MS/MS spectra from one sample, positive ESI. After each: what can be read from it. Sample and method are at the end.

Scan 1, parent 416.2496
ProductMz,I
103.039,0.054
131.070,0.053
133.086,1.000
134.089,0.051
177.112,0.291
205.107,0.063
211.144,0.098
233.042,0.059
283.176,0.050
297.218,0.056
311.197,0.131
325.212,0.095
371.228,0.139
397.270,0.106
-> Mass differences fit CH3NO to 371.228. Small ions: 103.039 C4H7O3+. Formula: undetermined. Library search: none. Retention time: 0.6 min.

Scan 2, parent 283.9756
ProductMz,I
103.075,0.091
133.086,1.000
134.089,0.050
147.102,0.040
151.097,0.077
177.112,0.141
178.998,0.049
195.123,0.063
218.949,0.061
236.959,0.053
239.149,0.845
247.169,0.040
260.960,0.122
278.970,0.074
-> Formula: undetermined. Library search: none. Retention time: 0.6 min.

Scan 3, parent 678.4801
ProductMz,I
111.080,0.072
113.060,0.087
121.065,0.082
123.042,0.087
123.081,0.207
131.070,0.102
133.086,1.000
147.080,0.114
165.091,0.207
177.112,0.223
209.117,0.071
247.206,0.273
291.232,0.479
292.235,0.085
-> Tentatively CCCCCCCCCc1ccc(OCCOCCOCCOCCOCCOCCOCCOCCOCCOCCO)cc1 or a related isomer (C35H64O11, [M+NH4]+). Likely class: Phenol ethers. Retention time: 7.7 min.
Structure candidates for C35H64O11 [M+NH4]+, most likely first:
  CCCCCCCCCc1ccc(OCCOCCOCCOCCOCCOCCOCCOCCOCCOCCO)cc1 (34%)
  CC(C)CC(C)CC(C)c1ccc(OCCOCCOCCOCCOCCOCCOCCOCCOCCOCCO)cc1 (6%)
  CCC(C)CCC(CC)c1ccc(OCCOCCOCCOCCOCCOCCOCCOCCOCCOCCO)cc1 (6%)
  CCCCCCC(C)(C)c1ccc(OCCOCCOCCOCCOCCOCCOCCOCCOCCOCCO)cc1 (4%)
  CC(C)CCCCCCc1ccc(OCCOCCOCCOCCOCCOCCOCCOCCOCCOCCO)cc1 (3%)
  not listed (47%)
Assigned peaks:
  111.080: C7H11O+
  113.060: C6H9O2+
  121.065: C8H9O+
  147.080: C10H11O+
  165.091: C10H13O2+
  177.112: C8H17O4+
  209.117: C12H17O3+
  247.206: C17H27O+
  291.232: C19H31O2+

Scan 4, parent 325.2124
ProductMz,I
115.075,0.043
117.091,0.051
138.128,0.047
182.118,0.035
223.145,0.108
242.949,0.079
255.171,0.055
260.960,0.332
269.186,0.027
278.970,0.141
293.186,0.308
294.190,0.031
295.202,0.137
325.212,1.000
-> Likely formula C17H28N2O4 ([M+H]+, ion C17H29N2O4+). A better scan would help confirm this. Retention time: 0.7 min.
Assigned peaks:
  115.075: C6H11O2+
  117.091: C6H13O2+
  138.128: C9H16N+
  182.118: C10H16NO2+
  223.145: C12H19N2O2+
  255.171: C13H23N2O3+ (C4H6O lost)
  269.186: C14H25N2O3+ (C3H4O lost)
  293.186: C16H25N2O3+ (CH4O lost)
  295.202: C16H27N2O3+ (CH2O lost)
  325.212: C17H29N2O4+ precursor

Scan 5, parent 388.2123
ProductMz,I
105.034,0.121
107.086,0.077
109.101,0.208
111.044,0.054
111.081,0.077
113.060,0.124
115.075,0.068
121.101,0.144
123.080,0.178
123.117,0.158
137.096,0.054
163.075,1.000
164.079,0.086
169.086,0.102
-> Best ion formula, uncertain: C22H30NO5+. A better scan would help confirm this. Retention time: 7.5 min.
Assigned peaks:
  105.034: C7H5O+
  107.086: C8H11+
  109.101: C8H13+
  111.044: C6H7O2+
  111.081: C7H11O+
  113.060: C6H9O2+
  115.075: C6H11O2+
  123.117: C9H15+
  137.096: C9H13O+
  163.075: C10H11O2+

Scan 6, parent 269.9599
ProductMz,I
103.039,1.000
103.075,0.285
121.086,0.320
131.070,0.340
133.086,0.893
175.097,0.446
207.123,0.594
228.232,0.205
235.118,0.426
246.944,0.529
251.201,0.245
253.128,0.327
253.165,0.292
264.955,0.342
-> Formula: undetermined. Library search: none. Retention time: 0.6 min.

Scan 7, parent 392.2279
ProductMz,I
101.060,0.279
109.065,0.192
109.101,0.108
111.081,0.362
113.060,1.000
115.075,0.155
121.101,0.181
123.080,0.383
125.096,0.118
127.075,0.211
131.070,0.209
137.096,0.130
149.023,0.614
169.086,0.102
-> Likely formula C18H30O8 ([M+NH4]+, ion C18H34NO8+). A better scan would help confirm this. Retention time: 5.4 min.
Assigned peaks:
  101.060: C5H9O2+
  109.065: C7H9O+
  109.101: C8H13+
  111.081: C7H11O+
  113.060: C6H9O2+
  115.075: C6H11O2+
  125.096: C8H13O+
  127.075: C7H11O2+
  137.096: C9H13O+
  149.023: C8H5O3+

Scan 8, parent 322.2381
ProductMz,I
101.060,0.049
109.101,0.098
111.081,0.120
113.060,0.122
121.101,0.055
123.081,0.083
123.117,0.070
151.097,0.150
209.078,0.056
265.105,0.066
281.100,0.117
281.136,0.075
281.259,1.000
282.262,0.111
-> Best ion formula, uncertain: C19H32NO3+. This ion alone may not settle the call. Some main peaks are unassigned, so the spectrum may be mixed. Retention time: 7.4 min.

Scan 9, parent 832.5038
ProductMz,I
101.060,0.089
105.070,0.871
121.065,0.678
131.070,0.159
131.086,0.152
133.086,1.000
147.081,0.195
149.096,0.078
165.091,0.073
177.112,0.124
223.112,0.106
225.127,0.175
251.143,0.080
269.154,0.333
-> Likely formula C42H70O15 ([M+NH4]+, ion C42H74NO15+). Retention time: 0.6 min.
Structure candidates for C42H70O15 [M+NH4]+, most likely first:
  OCCOCCOCCOCCOCCOCCOCCOCCOCCOCCOCCOCCOCCOCCOc1ccc(CCc2ccccc2)cc1 (in silico) (13%)
  CC(c1ccccc1)c1ccc(OCCOCCOCCOCCOCCOCCOCCOCCOCCOCCOCCOCCOCCOCCO)cc1 (in silico) (4%)
  not listed (83%)
Assigned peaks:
  101.060: C5H9O2+
  105.070: C8H9+
  121.065: C8H9O+
  131.086: C10H11+
  147.081: C10H11O+
  149.096: C10H13O+
  165.091: C10H13O2+
  177.112: C8H17O4+
  223.112: C16H15O+
  225.127: C16H17O+
  251.143: C18H19O+
  269.154: C18H21O2+

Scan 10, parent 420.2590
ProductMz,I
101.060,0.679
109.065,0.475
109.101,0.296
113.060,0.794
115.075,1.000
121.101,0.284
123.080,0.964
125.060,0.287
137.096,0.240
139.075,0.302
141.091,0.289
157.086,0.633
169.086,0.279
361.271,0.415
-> Likely formula C20H34O8 ([M+NH4]+, ion C20H38NO8+). Retention time: 7.8 min.
Assigned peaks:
  101.060: C5H9O2+
  109.065: C7H9O+
  109.101: C8H13+
  113.060: C6H9O2+
  115.075: C6H11O2+
  125.060: C7H9O2+
  137.096: C9H13O+
  139.075: C8H11O2+
  141.091: C8H13O2+
  157.086: C8H13O3+

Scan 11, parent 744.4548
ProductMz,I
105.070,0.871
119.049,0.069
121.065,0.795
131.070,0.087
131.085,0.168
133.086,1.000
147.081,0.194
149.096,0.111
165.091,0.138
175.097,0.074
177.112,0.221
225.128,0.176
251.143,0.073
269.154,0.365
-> Likely formula C38H62O13 ([M+NH4]+, ion C38H66NO13+). Retention time: 0.6 min.
Structure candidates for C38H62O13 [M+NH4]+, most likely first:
  OCCOCCOCCOCCOCCOCCOCCOCCOCCOCCOCCOCCOc1ccc(CCc2ccccc2)cc1 (in silico) (9%)
  CC(c1ccccc1)c1ccc(OCCOCCOCCOCCOCCOCCOCCOCCOCCOCCOCCOCCO)cc1 (in silico) (4%)
  OCCOCCOCCOCCOCCOCCOCCOCCOCCOCCOCCOCCOc1ccccc1CCc1ccccc1 (in silico) (3%)
  not listed (84%)
Assigned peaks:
  105.070: C8H9+
  119.049: C8H7O+
  121.065: C8H9O+
  131.085: C10H11+
  147.081: C10H11O+
  149.096: C10H13O+
  165.091: C10H13O2+
  175.097: C8H15O4+
  177.112: C8H17O4+
  225.128: C16H17O+
  251.143: C18H19O+
  269.154: C18H21O2+

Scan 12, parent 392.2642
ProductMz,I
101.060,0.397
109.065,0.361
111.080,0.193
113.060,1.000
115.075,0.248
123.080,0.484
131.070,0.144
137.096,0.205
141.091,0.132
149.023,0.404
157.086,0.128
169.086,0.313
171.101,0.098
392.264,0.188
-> Likely formula C19H34O7 ([M+NH4]+, ion C19H38NO7+). Retention time: 4.3 min.
Assigned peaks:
  101.060: C5H9O2+
  109.065: C7H9O+
  111.080: C7H11O+
  113.060: C6H9O2+
  115.075: C6H11O2+
  137.096: C9H13O+
  141.091: C8H13O2+
  149.023: C8H5O3+
  157.086: C8H13O3+
  171.101: C9H15O3+
  392.264: C19H38NO7+ precursor

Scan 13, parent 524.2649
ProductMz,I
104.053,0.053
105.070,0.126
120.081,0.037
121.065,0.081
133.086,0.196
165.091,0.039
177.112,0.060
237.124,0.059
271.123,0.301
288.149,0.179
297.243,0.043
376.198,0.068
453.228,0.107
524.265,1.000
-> Small ions: 121.065 C8H9O+, 120.081 C8H10N+, 105.070 C8H9+. Formula: undetermined. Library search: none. Retention time: 0.6 min.

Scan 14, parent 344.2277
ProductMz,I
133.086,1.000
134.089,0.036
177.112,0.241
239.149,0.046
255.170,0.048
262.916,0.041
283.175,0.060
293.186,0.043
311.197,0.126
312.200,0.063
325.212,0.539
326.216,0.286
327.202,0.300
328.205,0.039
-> Tentatively heptaethylene glycol, OCCOCCOCCOCCOCCOCCOCCO (C14H30O8, [M+NH4]+). Retention time: 0.7 min.
Structure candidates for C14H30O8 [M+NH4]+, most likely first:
  heptaethylene glycol, OCCOCCOCCOCCOCCOCCOCCO (62%)
  not listed (38%)
Assigned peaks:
  177.112: C8H17O4+
  239.149: C10H23O6+
  283.175: C12H27O7+ (C2H7NO lost)
  327.202: C14H31O8+ (NH3 lost)

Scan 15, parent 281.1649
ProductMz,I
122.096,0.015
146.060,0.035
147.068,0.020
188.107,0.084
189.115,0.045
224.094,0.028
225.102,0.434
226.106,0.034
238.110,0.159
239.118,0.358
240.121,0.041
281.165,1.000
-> Best ion formula, uncertain: C18H21N2O+. Retention time: 5.7 min.
Assigned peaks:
  146.060: C9H8NO+
  188.107: C12H14NO+ (C6H7N lost)
  189.115: C12H15NO+•
  225.102: C14H13N2O+ (C4H8 lost)
  238.110: C15H14N2O+•
  239.118: C15H15N2O+ (C3H6 lost)
  281.165: C18H21N2O+ precursor

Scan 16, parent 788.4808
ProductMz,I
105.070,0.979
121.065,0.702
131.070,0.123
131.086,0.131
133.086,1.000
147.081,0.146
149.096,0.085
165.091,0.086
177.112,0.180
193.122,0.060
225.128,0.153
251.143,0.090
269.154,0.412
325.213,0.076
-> Likely formula C40H66O14 ([M+NH4]+, ion C40H70NO14+). Retention time: 0.6 min.
Assigned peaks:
  105.070: C8H9+
  121.065: C8H9O+
  131.086: C10H11+
  147.081: C10H11O+
  149.096: C10H13O+
  165.091: C10H13O2+
  177.112: C8H17O4+
  193.122: C12H17O2+
  225.128: C16H17O+
  251.143: C18H19O+
  269.154: C18H21O2+

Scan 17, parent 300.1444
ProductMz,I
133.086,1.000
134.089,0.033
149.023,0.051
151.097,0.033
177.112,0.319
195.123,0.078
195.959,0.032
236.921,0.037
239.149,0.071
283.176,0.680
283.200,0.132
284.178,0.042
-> Best ion formula, uncertain: C14H22NO6+. Retention time: 0.7 min.
Assigned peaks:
  149.023: C8H5O3+
  177.112: C8H17O4+
  195.123: C8H19O5+

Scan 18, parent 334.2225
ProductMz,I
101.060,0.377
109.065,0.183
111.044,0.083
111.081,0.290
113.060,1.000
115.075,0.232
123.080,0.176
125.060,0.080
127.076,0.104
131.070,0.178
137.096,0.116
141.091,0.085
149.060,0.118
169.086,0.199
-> Likely formula C16H28O6 ([M+NH4]+, ion C16H32NO6+). Retention time: 4.7 min.
Assigned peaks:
  101.060: C5H9O2+
  109.065: C7H9O+
  111.044: C6H7O2+
  111.081: C7H11O+
  113.060: C6H9O2+
  115.075: C6H11O2+
  125.060: C7H9O2+
  127.076: C7H11O2+
  137.096: C9H13O+
  141.091: C8H13O2+
  149.060: C9H9O2+

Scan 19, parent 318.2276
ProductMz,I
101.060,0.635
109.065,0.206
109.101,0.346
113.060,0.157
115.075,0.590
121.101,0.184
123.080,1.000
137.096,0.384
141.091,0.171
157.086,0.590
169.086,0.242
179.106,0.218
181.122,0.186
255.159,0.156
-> Best ion formula, uncertain: C16H32NO5+. Retention time: 3.6 min.
Assigned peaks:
  101.060: C5H9O2+
  109.065: C7H9O+
  109.101: C8H13+
  113.060: C6H9O2+
  115.075: C6H11O2+
  137.096: C9H13O+
  141.091: C8H13O2+
  157.086: C8H13O3+
  255.159: C14H23O4+ (C2H9NO lost)

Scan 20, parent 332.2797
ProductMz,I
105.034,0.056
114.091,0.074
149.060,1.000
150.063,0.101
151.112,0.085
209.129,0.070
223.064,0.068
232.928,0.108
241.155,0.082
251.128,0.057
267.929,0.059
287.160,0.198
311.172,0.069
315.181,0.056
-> Best ion formula, uncertain: C18H38NO4+. Retention time: 0.8 min.

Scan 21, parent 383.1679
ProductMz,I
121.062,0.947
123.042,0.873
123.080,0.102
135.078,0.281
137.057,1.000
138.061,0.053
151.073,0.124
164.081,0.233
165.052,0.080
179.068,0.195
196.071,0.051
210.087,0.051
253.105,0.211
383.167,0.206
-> Tentative formulas, best first: C17H28NaO8+ 0.32. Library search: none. Retention time: 6.7 min.

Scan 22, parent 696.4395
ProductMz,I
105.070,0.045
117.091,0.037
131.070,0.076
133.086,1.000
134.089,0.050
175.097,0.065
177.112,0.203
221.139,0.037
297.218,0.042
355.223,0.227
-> Tentatively HO-PEG15-OH, OCCOCCOCCOCCOCCOCCOCCOCCOCCOCCOCCOCCOCCOCCOCCO (C30H62O16, [M+NH4]+). Likely class: Organooxygen compounds. Retention time: 0.6 min.
Structure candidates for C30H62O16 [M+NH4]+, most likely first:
  HO-PEG15-OH, OCCOCCOCCOCCOCCOCCOCCOCCOCCOCCOCCOCCOCCOCCOCCO (58%)
  not listed (42%)
Assigned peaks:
  105.070: C8H9+
  175.097: C8H15O4+
  177.112: C8H17O4+

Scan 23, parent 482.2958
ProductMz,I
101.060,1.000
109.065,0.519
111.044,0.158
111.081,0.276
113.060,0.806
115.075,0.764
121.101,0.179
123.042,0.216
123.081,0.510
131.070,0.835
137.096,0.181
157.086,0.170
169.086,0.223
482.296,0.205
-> Tentative formulas, best first: C22H44NO10+ 0.80. If right, neutral C22H40O10, [M+NH4]+. Assuming C22H44NO10+: fragments: 157.086 C8H13O3+, 137.096 C9H13O+, 115.075 C6H11O2+, 113.060 C6H9O2+, 111.081 C7H11O+, 111.044 C6H7O2+, 109.065 C7H9O+, 101.060 C5H9O2+. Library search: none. Retention time: 4.8 min.

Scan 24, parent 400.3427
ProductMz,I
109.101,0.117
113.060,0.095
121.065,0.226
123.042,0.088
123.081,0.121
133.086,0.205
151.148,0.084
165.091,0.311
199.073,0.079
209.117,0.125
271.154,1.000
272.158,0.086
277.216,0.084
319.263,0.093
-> Best ion formula, uncertain: C23H46NO4+. Retention time: 7.5 min.
Assigned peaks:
  109.101: C8H13+
  113.060: C6H9O2+
  121.065: C8H9O+
  151.148: C11H19+
  165.091: C10H13O2+
  209.117: C12H17O3+
  319.263: C21H35O2+ (C2H11NO2 lost)

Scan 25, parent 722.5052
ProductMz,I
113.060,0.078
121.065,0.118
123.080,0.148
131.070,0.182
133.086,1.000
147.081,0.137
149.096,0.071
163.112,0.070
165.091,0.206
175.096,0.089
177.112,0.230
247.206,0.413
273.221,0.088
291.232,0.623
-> Tentatively CCCCCCCCCc1ccc(OCCOCCOCCOCCOCCOCCOCCOCCOCCOCCOCCO)cc1 or a related isomer (C37H68O12, [M+NH4]+). Likely class: Phenol ethers. Retention time: 7.6 min.
Structure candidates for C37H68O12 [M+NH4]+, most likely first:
  CCCCCCCCCc1ccc(OCCOCCOCCOCCOCCOCCOCCOCCOCCOCCOCCO)cc1 (39%)
  CCCCCCC(C)(C)c1ccc(OCCOCCOCCOCCOCCOCCOCCOCCOCCOCCOCCO)cc1 (5%)
  CCC(C)CCC(CC)c1ccc(OCCOCCOCCOCCOCCOCCOCCOCCOCCOCCOCCO)cc1 (5%)
  CCCCCC(C)(CC)c1ccc(OCCOCCOCCOCCOCCOCCOCCOCCOCCOCCOCCO)cc1 (4%)
  not listed (47%)
Assigned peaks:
  113.060: C6H9O2+
  121.065: C8H9O+
  147.081: C10H11O+
  149.096: C10H13O+
  163.112: C11H15O+
  165.091: C10H13O2+
  175.096: C8H15O4+
  177.112: C8H17O4+
  247.206: C17H27O+
  273.221: C19H29O+
  291.232: C19H31O2+

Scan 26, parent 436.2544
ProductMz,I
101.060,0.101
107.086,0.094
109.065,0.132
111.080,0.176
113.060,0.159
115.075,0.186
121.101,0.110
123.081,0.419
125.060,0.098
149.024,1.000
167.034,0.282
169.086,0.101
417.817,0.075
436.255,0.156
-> Best ion formula, uncertain: C20H38NO9+. Retention time: 4.5 min.
Assigned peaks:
  101.060: C5H9O2+
  107.086: C8H11+
  109.065: C7H9O+
  111.080: C7H11O+
  113.060: C6H9O2+
  115.075: C6H11O2+
  125.060: C7H9O2+
  149.024: C8H5O3+
  167.034: C8H7O4+
  436.255: C20H38NO9+ precursor

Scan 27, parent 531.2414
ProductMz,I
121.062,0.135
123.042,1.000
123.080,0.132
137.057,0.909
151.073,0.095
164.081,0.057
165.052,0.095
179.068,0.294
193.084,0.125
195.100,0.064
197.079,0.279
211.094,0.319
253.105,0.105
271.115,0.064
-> Tentative formulas, best first: C23H40NaO12+ 0.19. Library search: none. Retention time: 6.4 min.

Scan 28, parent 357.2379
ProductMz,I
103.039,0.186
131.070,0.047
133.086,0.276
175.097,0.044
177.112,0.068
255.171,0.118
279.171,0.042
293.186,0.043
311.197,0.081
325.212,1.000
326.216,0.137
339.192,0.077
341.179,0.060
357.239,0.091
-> Mass differences fit CH4O to 325.212. Small ions: 103.039 C4H7O3+. Tentative formulas, best first: C18H33N2O5+ 0.14. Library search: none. Retention time: 0.6 min.

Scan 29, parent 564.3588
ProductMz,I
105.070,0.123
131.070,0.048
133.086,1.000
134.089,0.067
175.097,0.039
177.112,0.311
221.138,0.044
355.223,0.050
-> Likely dodecaethylene glycol, OCCOCCOCCOCCOCCOCCOCCOCCOCCOCCOCCOCCO (C24H50O13, [M+NH4]+). Likely class: Organooxygen compounds. Retention time: 0.7 min.
Structure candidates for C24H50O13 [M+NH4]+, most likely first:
  dodecaethylene glycol, OCCOCCOCCOCCOCCOCCOCCOCCOCCOCCOCCOCCO (90%)
  not listed (10%)
Assigned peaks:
  105.070: C8H9+
  177.112: C8H17O4+ (piece *CCOCCOCCOCCO)
  221.138: C10H21O5+ (piece *CCOCCOCCOCCOCCO)

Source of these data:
Mass spectrometer: Q Exactive
Run type: blank
Method: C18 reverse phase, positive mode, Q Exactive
Title: Populus trees 153 microbial isolates
